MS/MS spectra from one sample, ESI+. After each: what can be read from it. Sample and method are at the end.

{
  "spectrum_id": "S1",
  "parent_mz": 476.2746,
  "peakList": [[120.966, 7], [136.932, 5], [176.993, 4], [192.957, 3], [195.003, 11], [210.967, 2], [290.935, 4], [308.942, 6], [313.275, 38, "C19H37O3+"], [314.277, 9], [353.267, 5, "C19H38NaO4+"], [364.972, 5], [393.177, 3], [415.222, 12, "C19H37NaO6P+ loss of C2H7NO"], [431.187, 5], [433.232, 100, "C19H39NaO7P+ loss of C2H5N"], [434.236, 20], [435.237, 4], [449.197, 19], [450.205, 5], [467.209, 4], [476.275, 9, "precursor"]]
}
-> Tentatively the lipid LPE 16:0 (C21H44NO7P, [M+Na]+). Estimated probability 0.58. RT 369 s.

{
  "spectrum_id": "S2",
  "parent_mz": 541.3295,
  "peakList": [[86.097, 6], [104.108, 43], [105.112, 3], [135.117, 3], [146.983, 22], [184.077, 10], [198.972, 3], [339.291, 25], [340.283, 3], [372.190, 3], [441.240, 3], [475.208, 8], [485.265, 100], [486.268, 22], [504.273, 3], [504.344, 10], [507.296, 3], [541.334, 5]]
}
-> By mass alone: 104.108 C5H14NO+, 86.097 C5H12N+. Commonly read as 104.108 (choline), though other structures fit. No confident formula. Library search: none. RT 382 s.

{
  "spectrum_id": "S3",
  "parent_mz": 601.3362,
  "peakList": [[98.985, 4], [155.011, 13, "C3H8O5P+"], [173.022, 3], [261.038, 3], [267.270, 3], [335.074, 3], [341.306, 100, "C21H41O3+"], [342.309, 24], [343.312, 3]]
}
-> Likely the lipid LPI 18:0 (C27H53O12P, [M+H]+). Estimated probability 0.78. RT 388 s.

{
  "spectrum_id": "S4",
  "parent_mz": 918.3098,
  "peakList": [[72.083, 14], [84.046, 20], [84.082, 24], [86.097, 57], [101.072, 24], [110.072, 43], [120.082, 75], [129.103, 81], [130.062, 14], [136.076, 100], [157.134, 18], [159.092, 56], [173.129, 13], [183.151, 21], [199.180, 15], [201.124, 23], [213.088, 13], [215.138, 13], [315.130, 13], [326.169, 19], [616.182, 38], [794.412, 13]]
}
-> By mass alone: 159.092 C10H11N2+, 157.134 C8H17N2O+, 101.072 C4H9N2O+, 86.097 C5H12N+, 84.082 C5H10N+. Commonly read as 159.092 (tryptophan immonium), 86.097 (leucine or isoleucine immonium), 84.082 (lysine or pipecolate immonium), though other structures fit. No confident formula. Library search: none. RT 320 s.

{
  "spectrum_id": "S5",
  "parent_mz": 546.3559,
  "peakList": [[86.098, 3], [104.108, 23, "C5H14NO+"], [125.000, 5, "C2H6O4P+"], [146.982, 16], [184.074, 100, "C5H15NO4P+"], [185.076, 5], [258.112, 2], [339.290, 16, "C21H39O3+"], [340.292, 3], [363.292, 2], [485.265, 13], [486.266, 2], [528.349, 3], [544.337, 5], [546.356, 23, "precursor"]]
}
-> Likely the lipid LPC 20:3 (C28H52NO7P, [M+H]+). Estimated probability 0.72. RT 375 s.

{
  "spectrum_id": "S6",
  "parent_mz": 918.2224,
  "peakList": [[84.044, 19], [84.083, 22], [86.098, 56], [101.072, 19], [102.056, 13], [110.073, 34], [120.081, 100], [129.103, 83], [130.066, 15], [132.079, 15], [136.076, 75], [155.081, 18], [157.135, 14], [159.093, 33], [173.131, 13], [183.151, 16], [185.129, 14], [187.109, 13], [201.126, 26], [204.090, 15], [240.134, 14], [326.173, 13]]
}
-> By mass alone: 159.093 C10H11N2+, 157.135 C8H17N2O+, 130.066 C9H8N+, 102.056 C4H8NO2+, 101.072 C4H9N2O+, 86.098 C5H12N+, 84.044 C4H6NO+. Commonly read as 159.093 (tryptophan immonium), 130.066 (indole methylene), 86.098 (leucine or isoleucine immonium), though other structures fit. No confident formula. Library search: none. RT 329 s.

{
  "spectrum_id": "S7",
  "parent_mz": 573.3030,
  "peakList": [[85.103, 3], [98.986, 3], [155.012, 13], [173.022, 2], [239.238, 3], [261.039, 4], [313.275, 100, "C19H37O3+"], [314.278, 23], [315.279, 3], [335.074, 3]]
}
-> Likely the lipid LPI 16:0 (C25H49O12P, [M+H]+). Estimated probability 0.90. RT 360 s.

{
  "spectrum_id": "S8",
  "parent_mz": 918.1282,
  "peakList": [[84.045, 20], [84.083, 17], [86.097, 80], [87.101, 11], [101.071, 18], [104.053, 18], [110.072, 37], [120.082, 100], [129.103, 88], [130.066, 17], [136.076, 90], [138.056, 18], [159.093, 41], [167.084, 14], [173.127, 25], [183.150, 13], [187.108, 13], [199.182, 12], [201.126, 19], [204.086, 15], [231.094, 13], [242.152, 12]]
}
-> By mass alone: 159.093 C10H11N2+, 138.056 C7H8NO2+, 130.066 C9H8N+, 86.097 C5H12N+, 84.045 C4H6NO+. Commonly read as 159.093 (tryptophan immonium), 130.066 (indole methylene), 86.097 (leucine or isoleucine immonium), though other structures fit. No confident formula. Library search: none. RT 331 s.

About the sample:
Organism: Homo sapiens
MS platform: impact
Sample: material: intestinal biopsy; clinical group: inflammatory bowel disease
Tags: IBD, Biopsy, GNPS, metabolomics
MassIVE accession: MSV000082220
